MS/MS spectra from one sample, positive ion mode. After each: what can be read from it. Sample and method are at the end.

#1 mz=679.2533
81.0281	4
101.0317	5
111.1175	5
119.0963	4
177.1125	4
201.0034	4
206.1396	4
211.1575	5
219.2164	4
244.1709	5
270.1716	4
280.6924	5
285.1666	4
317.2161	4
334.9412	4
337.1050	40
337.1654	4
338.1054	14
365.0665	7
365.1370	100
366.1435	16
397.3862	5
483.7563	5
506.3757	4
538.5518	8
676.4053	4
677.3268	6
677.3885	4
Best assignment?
Ion formula probably C36H35N6O8+. This scan alone may not settle the call. Elutes at 8.0 min.
Peak formulas, by exact mass: 111.1175: C8H15+; 337.1050: C18H15N3O4+•; 365.1370: C22H21O5+; 366.1435: C20H20N3O4+

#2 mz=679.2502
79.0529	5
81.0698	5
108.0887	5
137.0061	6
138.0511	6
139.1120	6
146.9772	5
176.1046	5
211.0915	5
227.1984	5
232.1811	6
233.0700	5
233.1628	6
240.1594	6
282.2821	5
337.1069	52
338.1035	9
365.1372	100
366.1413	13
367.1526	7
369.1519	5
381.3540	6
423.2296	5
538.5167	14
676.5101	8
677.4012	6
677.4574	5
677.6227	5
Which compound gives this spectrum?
Ion formula probably C36H35N6O8+. Elutes at 8.0 min.
Peak formulas, by exact mass: 81.0698: C6H9+; 139.1120: C9H15O+; 211.0915: C6H15N2O6+; 232.1811: C14H22N3+; 233.0700: C15H9N2O+; 240.1594: C13H22NO3+; 338.1035: C20H12N5O+; 365.1372: C22H21O5+; 367.1526: C22H23O5+

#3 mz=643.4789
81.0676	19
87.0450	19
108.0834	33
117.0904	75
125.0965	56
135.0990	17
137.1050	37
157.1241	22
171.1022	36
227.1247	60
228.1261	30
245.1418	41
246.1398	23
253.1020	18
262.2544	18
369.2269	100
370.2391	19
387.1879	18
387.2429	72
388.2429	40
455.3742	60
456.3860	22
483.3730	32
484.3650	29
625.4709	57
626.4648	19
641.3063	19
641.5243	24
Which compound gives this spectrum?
Ion formula C36H67O9+; adduct and structure open. This scan alone may not settle the call. Elutes at 8.0 min.

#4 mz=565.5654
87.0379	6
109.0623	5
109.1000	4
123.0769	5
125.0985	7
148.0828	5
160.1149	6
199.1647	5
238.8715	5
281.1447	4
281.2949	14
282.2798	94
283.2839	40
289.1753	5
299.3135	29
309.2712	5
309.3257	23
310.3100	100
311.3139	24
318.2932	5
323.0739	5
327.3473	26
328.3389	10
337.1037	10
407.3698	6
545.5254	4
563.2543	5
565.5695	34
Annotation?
Ion formula C36H73N2O2+; adduct and structure open. This scan alone may not settle the call. Elutes at 8.0 min.

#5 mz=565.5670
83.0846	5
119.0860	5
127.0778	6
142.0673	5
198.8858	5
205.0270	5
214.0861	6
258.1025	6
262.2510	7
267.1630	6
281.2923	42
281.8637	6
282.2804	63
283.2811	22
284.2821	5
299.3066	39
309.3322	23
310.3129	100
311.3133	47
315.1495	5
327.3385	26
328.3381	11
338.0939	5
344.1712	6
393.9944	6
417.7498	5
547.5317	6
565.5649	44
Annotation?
Ion formula probably C36H73N2O2+. Elutes at 8.1 min.

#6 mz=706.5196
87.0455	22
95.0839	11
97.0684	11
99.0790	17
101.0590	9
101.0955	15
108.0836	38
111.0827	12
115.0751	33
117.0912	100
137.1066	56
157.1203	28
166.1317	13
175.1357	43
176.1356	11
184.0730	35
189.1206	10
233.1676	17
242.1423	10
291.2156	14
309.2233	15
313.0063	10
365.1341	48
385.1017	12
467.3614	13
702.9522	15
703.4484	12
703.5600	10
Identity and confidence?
Fragments with one fitting formula: 137.1066 C8H13N2+, 117.0912 C6H13O2+, 115.0751 C6H11O2+, 101.0955 C6H13O+, 101.0590 C5H9O2+. No formula scored well. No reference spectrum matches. Elutes at 8.1 min.

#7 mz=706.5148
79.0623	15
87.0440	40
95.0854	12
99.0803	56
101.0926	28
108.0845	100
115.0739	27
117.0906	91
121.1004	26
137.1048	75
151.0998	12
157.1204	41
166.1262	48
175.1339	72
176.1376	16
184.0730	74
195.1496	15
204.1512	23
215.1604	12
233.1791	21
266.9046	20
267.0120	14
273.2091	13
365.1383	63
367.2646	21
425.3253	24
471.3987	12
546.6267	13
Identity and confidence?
Fragments with one fitting formula: 117.0906 C6H13O2+, 99.0803 C6H11O+, 95.0854 C7H11+, 87.0440 C4H7O2+. No formula scored well. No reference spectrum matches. Elutes at 8.1 min.

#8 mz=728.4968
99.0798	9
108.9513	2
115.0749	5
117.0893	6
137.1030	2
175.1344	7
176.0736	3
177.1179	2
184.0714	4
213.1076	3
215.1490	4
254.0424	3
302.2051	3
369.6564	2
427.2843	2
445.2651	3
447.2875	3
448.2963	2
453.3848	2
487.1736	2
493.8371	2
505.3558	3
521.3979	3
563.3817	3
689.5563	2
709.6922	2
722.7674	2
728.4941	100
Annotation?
Fragments with one fitting formula: 115.0749 C6H11O2+, 99.0798 C6H11O+. No formula scored well. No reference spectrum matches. Elutes at 8.1 min.

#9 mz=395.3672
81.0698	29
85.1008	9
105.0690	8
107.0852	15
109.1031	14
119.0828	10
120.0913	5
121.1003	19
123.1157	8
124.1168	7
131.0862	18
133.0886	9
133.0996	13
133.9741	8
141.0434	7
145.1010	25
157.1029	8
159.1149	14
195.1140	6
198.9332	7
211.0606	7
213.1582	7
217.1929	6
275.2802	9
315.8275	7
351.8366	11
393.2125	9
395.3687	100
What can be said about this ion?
Fragments with one fitting formula: 145.1010 C11H13+, 107.0852 C8H11+, 85.1008 C6H13+, 81.0698 C6H9+. No formula scored well. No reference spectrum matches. Elutes at 8.1 min.

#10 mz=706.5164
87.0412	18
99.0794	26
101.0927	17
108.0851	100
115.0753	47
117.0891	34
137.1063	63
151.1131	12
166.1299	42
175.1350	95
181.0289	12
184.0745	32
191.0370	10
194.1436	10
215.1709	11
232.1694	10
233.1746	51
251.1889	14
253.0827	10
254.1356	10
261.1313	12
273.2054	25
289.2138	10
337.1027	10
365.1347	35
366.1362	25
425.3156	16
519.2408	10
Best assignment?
Fragments with one fitting formula: 115.0753 C6H11O2+. No formula scored well. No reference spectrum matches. Elutes at 8.1 min.

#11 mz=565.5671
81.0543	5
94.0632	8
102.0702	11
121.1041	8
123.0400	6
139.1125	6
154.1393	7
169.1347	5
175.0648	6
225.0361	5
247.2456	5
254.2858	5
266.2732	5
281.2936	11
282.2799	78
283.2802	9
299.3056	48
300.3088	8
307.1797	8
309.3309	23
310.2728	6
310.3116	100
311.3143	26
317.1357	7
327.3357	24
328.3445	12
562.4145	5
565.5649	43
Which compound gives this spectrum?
Ion formula probably C36H73N2O2+. Elutes at 8.1 min.

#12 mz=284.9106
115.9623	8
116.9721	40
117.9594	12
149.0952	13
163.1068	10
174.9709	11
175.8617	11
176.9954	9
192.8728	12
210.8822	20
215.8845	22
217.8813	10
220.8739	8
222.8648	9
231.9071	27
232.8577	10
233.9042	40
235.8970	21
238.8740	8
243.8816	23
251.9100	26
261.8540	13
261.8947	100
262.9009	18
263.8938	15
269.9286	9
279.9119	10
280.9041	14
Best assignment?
Likely inorganic or metal-containing ion. Elutes at 8.1 min.

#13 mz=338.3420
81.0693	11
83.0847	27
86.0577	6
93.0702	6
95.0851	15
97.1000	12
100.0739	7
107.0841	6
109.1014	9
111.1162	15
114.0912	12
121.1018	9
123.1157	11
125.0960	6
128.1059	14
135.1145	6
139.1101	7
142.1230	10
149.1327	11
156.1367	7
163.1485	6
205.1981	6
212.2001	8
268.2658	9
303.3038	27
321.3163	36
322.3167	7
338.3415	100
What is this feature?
A weak lead: FA 22:1 amide, C22H43NO, [M+H]+. Elutes at 8.1 min.
Peak formulas, by exact mass: 81.0693: C6H9+; 83.0847: C6H11+; 93.0702: C7H9+; 95.0851: C7H11+; 97.1000: C7H13+; 109.1014: C8H13+; 111.1162: C8H15+; 114.0912: C6H12NO+; 121.1018: C9H13+; 123.1157: C9H15+; 125.0960: C8H13O+; 128.1059: C7H14NO+; 142.1230: C8H16NO+; 149.1327: C11H17+; 163.1485: C12H19+; 212.2001: C13H26NO+; 303.3038: C22H39+ loss of H2O + NH3; 338.3415: C22H44NO+ precursor

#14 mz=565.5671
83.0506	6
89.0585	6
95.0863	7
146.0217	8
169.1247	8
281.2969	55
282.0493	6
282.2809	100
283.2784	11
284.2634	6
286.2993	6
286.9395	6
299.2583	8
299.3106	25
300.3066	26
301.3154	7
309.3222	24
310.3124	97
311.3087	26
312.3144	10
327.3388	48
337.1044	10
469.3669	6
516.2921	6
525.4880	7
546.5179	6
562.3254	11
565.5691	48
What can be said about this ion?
Ion formula probably C36H73N2O2+. This scan alone may not settle the call. Elutes at 8.2 min.

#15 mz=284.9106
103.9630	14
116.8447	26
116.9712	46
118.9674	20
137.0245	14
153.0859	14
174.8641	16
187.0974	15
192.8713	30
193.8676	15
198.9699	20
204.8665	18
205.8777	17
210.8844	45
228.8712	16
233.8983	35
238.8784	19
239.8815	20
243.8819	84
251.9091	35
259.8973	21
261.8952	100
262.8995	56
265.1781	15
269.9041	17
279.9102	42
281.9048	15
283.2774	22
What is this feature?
Likely inorganic or metal-containing ion. Elutes at 8.2 min.

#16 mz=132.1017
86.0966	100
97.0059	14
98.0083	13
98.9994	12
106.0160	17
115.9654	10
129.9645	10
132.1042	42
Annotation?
Tentatively Leucine, CC(C)CC(N)C(=O)O or a related isomer (C6H13NO2, [M+H]+). Class: Carboxylic acids and derivatives. Elutes at 8.2 min.
Peak formulas, by exact mass: 86.0966: C5H12N+ loss of CH2O2
Ranked candidates for C6H13NO2 [M+H]+: Leucine, CC(C)CC(N)C(=O)O: 0.51; Isoleucine, CCC(C)C(N)C(=O)O: 0.07; not listed: 0.42

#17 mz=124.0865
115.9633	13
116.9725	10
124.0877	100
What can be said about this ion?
Ion formula C6H10N3+; adduct and structure open. This scan alone may not settle the call. Elutes at 8.2 min.

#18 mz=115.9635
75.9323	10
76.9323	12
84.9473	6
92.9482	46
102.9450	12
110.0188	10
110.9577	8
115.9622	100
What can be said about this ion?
Likely inorganic or metal-containing ion. Elutes at 8.2 min.

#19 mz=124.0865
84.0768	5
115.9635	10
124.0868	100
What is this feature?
Ion formula C6H10N3+; adduct and structure open. This scan alone may not settle the call. Elutes at 8.2 min.

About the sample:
Species: Homo sapiens
Acquired on: maXis
Preparation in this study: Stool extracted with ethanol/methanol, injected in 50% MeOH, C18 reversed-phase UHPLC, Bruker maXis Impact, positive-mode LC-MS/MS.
Material: stool
Recent antibiotic use: <1 week
Extract: ethanol extraction
Project: CMI - UVA Fecal Metabolomics 10.11.2018
